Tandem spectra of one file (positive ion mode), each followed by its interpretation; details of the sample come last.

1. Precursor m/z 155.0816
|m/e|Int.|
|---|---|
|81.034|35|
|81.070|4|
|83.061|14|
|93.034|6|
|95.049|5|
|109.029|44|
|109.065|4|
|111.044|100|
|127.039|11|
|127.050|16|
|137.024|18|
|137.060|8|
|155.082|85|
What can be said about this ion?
C7H11N2O2+; most likely C7H10N2O2 as [M+H]+. No structure assigned. Eluted at 2.2 min.
Peak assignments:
m/z 81.034 C5H5O+ (C2H6N2O lost)
m/z 81.070 C6H9+ (CH2N2O2 lost)
m/z 83.061 C4H7N2+ (C3H4O2 lost)
m/z 93.034 C6H5O+ (CH6N2O lost)
m/z 95.049 C6H7O+ (CH4N2O lost)
m/z 109.029 C6H5O2+ (CH6N2 lost)
m/z 111.044 C6H7O2+ (CH4N2 lost)
m/z 127.050 C5H7N2O2+ (C2H4 lost)
m/z 155.082 C7H11N2O2+ precursor

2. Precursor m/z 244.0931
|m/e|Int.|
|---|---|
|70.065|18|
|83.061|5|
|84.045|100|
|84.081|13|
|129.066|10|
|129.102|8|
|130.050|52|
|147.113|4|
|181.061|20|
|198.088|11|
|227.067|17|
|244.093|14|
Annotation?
Likely gamma-Glutamyl-beta-cyanoalanine, N#CCC(NC(=O)CCC(N)C(=O)O)C(=O)O (C9H13N3O5, [M+H]+). Class: Carboxylic acids and derivatives. Eluted at 2.3 min.
Peak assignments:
m/z 70.065 C4H8N+ (C5H6N2O5 lost)
m/z 83.061 C4H7N2+ (C5H7NO5 lost)
m/z 84.045 C4H6NO+ (C5H8N2O4 lost)
m/z 84.081 C5H10N+ (C4H4N2O5 lost)
m/z 129.066 C5H9N2O2+ (C4H5NO3 lost)
m/z 129.102 C6H13N2O+ (C3HNO4 lost)
m/z 130.050 C5H8NO3+ (*C(=O)CCC(N)C(=O)O)
m/z 181.061 C8H9N2O3+ (CH5NO2 lost)
m/z 198.088 C8H12N3O3+ (CH2O2 lost)
m/z 227.067 C9H11N2O5+ (NH3 lost)
m/z 244.093 C9H14N3O5+ precursor
Candidates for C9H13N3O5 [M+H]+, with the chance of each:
gamma-Glutamyl-beta-cyanoalanine, N#CCC(NC(=O)CCC(N)C(=O)O)C(=O)O (0.73)
none of these (0.27)

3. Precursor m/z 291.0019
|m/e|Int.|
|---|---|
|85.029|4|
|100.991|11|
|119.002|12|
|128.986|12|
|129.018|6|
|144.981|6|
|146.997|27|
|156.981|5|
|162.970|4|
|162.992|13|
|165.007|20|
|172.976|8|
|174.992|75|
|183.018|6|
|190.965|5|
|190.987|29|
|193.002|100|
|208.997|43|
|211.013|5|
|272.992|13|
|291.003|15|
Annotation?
Losses from the precursor: H2O to 272.992. Candidate ion formulas, none certain: C6H13O9P2+, score 0.61. The first would be C6H12O9P2 as [M+H]+. If C6H13O9P2+: fragment formulas: 272.992 C6H11O8P2+, 208.997 C2H11O7P2+, 193.002 C2H11O6P2+, 190.987 C2H9O6P2+, 174.992 C2H9O5P2+, 172.976 C2H7O5P2+, 162.992 CH9O5P2+, 162.970 C4H5O3P2+, 156.981 C2H7O4P2+, 146.997 CH9O4P2+, 144.981 CH7O4P2+, 129.018 C5H5O4+, 128.986 CH7O3P2+, 119.002 H9O3P2+, 85.029 C4H5O2+. Eluted at 2.5 min.

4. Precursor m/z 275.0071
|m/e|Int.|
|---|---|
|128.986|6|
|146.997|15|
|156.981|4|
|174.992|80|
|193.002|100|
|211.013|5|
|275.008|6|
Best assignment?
Reads as metal adduct ion. Eluted at 2.3 min.

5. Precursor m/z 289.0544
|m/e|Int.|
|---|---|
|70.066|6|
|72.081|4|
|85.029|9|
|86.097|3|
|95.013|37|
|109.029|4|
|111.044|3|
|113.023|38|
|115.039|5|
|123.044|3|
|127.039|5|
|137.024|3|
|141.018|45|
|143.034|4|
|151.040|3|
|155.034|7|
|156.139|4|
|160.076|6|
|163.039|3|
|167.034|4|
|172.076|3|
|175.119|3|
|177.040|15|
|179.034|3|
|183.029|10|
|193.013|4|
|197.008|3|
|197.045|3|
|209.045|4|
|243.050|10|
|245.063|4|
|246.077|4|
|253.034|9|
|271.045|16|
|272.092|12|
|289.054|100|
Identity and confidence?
Losses from the precursor: H2O to 271.045, 2 H2O to 253.034. Small ions: 143.034 C6H7O4+, 115.039 C5H7O3+, 113.023 C5H5O3+, 111.044 C6H7O2+, 109.029 C6H5O2+, 95.013 C5H3O2+, 86.097 C5H12N+, 85.029 C4H5O2+, 72.081 C4H10N+, 70.066 C4H8N+. Eluted at 2.2 min.

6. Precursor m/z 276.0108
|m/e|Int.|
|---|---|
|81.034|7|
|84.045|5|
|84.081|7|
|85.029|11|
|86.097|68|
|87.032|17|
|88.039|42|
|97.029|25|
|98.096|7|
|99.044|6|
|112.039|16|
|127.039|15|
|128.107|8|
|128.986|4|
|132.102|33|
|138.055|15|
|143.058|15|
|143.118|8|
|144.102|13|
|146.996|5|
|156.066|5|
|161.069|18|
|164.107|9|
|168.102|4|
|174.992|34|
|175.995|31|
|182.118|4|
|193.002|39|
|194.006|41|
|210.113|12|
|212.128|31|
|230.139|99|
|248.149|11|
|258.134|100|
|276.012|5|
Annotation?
Small ions: 97.029 C5H5O2+, 88.039 C3H6NO2+, 85.029 C4H5O2+, 81.034 C5H5O+. Eluted at 2.4 min.

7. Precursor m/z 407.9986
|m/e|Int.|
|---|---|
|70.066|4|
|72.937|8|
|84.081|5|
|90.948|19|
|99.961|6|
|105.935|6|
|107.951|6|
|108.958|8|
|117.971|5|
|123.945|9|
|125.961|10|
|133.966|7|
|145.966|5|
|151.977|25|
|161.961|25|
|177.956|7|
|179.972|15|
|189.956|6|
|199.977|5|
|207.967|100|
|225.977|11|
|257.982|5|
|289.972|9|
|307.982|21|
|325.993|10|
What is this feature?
Reads as inorganic or metal-containing ion. Eluted at 2.4 min.

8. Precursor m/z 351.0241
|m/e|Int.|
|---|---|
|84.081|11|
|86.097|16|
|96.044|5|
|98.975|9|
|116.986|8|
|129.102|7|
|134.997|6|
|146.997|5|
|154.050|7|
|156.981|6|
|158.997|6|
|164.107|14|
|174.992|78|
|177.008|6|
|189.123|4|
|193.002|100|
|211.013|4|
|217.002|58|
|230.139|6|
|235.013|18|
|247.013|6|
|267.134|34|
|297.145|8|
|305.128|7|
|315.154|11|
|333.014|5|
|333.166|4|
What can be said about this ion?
Reads as metal adduct ion. Eluted at 2.5 min.

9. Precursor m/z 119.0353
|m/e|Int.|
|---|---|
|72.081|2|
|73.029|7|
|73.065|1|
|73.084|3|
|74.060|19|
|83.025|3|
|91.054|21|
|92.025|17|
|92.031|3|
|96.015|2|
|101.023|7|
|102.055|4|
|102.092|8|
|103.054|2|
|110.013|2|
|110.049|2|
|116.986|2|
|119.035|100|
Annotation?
Composition C5H3N4+; not identified further. This scan alone may not settle the call. Eluted at 2.3 min.

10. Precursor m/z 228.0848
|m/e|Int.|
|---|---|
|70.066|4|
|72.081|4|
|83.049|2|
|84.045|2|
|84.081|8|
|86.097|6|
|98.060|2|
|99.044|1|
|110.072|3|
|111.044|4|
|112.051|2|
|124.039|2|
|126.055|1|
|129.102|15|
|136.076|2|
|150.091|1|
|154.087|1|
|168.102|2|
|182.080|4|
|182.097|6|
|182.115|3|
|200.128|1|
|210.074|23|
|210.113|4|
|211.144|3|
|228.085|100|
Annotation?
C8H15NNaO5+; most likely C8H15NO5 as [M+Na]+. No structure assigned. This scan alone may not settle the call. Eluted at 2.3 min.
Peak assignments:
m/z 70.066 C4H8N+ (C4H7NaO5 lost)
m/z 72.081 C4H10N+ (C4H5NaO5 lost)
m/z 83.049 C5H7O+ (C3H8NNaO4 lost)
m/z 84.045 C4H6NO+ (C4H9NaO4 lost)
m/z 84.081 C5H10N+ (C3H5NaO5 lost)
m/z 86.097 C5H12N+ (C3H3NaO5 lost)
m/z 98.060 C5H8NO+ (C3H7NaO4 lost)
m/z 99.044 C5H7O2+ (C3H8NNaO3 lost)
m/z 111.044 C6H7O2+ (C2H8NNaO3 lost)
m/z 124.039 C6H6NO2+ (C2H9NaO3 lost)
m/z 126.055 C6H8NO2+ (C2H7NaO3 lost)
m/z 136.076 C8H10NO+ (H5NaO4 lost)
m/z 154.087 C8H12NO2+ (H3NaO3 lost)
m/z 182.080 C7H13NNaO3+ (CH2O2 lost)
m/z 210.074 C8H13NNaO4+ (H2O lost)
m/z 228.085 C8H15NNaO5+ precursor

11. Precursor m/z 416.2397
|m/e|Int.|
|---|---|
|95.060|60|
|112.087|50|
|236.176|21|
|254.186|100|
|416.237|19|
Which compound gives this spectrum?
C19H34N3O7+; most likely C19H33N3O7 as [M+H]+. No structure assigned. Eluted at 2.2 min.
Peak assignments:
m/z 95.060 C5H7N2+
m/z 112.087 C5H10N3+
m/z 236.176 C13H22N3O+ (C6H12O6 lost)
m/z 254.186 C13H24N3O2+ (C6H10O5 lost)
m/z 416.237 C19H34N3O7+ precursor

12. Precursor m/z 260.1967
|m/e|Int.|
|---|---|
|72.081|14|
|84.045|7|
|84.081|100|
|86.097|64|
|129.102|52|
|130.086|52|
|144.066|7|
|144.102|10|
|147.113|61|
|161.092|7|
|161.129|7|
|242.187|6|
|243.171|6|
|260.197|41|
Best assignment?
C12H26N3O3+; most likely C12H25N3O3 as [M+H]+. No structure assigned. Class: Carboxylic acids and derivatives. Eluted at 2.4 min.
Peak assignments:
m/z 72.081 C4H10N+ (C8H16N2O3 lost)
m/z 84.045 C4H6NO+ (C8H20N2O2 lost)
m/z 84.081 C5H10N+ (C7H16N2O3 lost)
m/z 86.097 C5H12N+ (C7H14N2O3 lost)
m/z 129.102 C6H13N2O+ (C6H13NO2 lost)
m/z 130.086 C6H12NO2+ (C6H14N2O lost)
m/z 144.066 C6H10NO3+ (C6H16N2 lost)
m/z 144.102 C7H14NO2+ (C5H12N2O lost)
m/z 147.113 C6H15N2O2+ (C6H11NO lost)
m/z 161.092 C6H13N2O3+ (C6H13N lost)
m/z 161.129 C7H17N2O2+ (C5H9NO lost)
m/z 242.187 C12H24N3O2+ (H2O lost)
m/z 243.171 C12H23N2O3+ (NH3 lost)
m/z 260.197 C12H26N3O3+ precursor
Candidates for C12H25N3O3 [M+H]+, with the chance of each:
isoleucyl-lysine, CCC(C)C(N)C(=O)NC(CCCCN)C(=O)O (0.20)
leucyllysine, CC(C)CC(N)C(=O)NC(CCCCN)C(=O)O (0.12)
none of these (0.68)

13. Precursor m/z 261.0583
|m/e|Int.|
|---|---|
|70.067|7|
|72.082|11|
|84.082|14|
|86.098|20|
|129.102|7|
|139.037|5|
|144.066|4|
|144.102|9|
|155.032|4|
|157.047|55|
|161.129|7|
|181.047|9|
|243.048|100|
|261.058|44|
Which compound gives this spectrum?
Losses from the precursor: H2O to 243.048. Eluted at 2.6 min.

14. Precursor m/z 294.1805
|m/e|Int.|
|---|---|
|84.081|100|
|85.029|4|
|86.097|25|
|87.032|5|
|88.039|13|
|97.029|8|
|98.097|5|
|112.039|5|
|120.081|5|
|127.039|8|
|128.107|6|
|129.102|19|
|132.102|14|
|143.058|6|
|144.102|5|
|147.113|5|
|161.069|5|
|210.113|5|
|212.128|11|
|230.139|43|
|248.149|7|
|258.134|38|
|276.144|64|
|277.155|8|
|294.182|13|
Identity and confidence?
C15H24N3O3+; most likely C15H23N3O3 as [M+H]+. No structure assigned. Eluted at 2.2 min.
Peak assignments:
m/z 84.081 C5H10N+
m/z 85.029 C4H5O2+
m/z 86.097 C5H12N+
m/z 88.039 C3H6NO2+
m/z 97.029 C5H5O2+ (C10H19N3O lost)
m/z 98.097 C6H12N+ (C9H12N2O3 lost)
m/z 112.039 C5H6NO2+ (C10H18N2O lost)
m/z 120.081 C8H10N+ (C7H14N2O3 lost)
m/z 127.039 C6H7O3+ (C9H17N3 lost)
m/z 128.107 C7H14NO+ (C8H10N2O2 lost)
m/z 129.102 C6H13N2O+ (C9H11NO2 lost)
m/z 132.102 C6H14NO2+ (C9H10N2O lost)
m/z 144.102 C7H14NO2+ (C8H10N2O lost)
m/z 147.113 C6H15N2O2+ (C9H9NO lost)
m/z 210.113 C11H16NO3+ (C4H8N2 lost)
m/z 212.128 C11H18NO3+ (C4H6N2 lost)
m/z 277.155 C15H21N2O3+ (NH3 lost)
m/z 294.182 C15H24N3O3+ precursor
Candidates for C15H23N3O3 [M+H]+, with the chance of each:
Lysylphenylalanine, NCCCCC(N)C(=O)NC(Cc1ccccc1)C(=O)O (0.47)
phenylalanyllysine, NCCCCC(NC(=O)C(N)Cc1ccccc1)C(=O)O (0.06)
none of these (0.47)

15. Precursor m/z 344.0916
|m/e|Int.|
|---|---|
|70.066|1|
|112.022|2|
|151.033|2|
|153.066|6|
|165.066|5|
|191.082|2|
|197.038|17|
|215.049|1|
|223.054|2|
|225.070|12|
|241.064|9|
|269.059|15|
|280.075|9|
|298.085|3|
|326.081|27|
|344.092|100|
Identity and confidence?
C13H18N3O6S+; most likely C13H17N3O6S as [M+H]+. No structure assigned. Eluted at 2.5 min.
Peak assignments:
m/z 112.022 C5H6NS+
m/z 151.033 C7H7N2S+ (C6H11NO6 lost)
m/z 153.066 C7H9N2O2+ (C6H9NO4S lost)
m/z 165.066 C8H9N2O2+ (C5H9NO4S lost)
m/z 191.082 C10H11N2O2+ (C3H7NO4S lost)
m/z 197.038 C8H9N2O2S+ (C5H9NO4 lost)
m/z 215.049 C8H11N2O3S+ (C5H7NO3 lost)
m/z 223.054 C10H11N2O2S+ (C3H7NO4 lost)
m/z 225.070 C10H13N2O2S+ (C3H5NO4 lost)
m/z 241.064 C10H13N2O3S+ (C3H5NO3 lost)
m/z 269.059 C11H13N2O4S+ (C2H5NO2 lost)
m/z 280.075 C12H14N3O3S+ (CH2O2 + H2O lost)
m/z 298.085 C12H16N3O4S+ (CH2O2 lost)
m/z 326.081 C13H16N3O5S+ (H2O lost)
m/z 344.092 C13H18N3O6S+ precursor

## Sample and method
Species: Solanum lycopersicum
Mass spectrometer: Q Exactive
Study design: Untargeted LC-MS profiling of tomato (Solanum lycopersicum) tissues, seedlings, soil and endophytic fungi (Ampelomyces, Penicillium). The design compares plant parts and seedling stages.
Run details: extract: methanol-water (1:1); method: Scherzo column, positive ESI, Q Exactive; material: Skin
Title: Tomato Endophyte Positive Mode
Keywords: Tomato, Endophyte
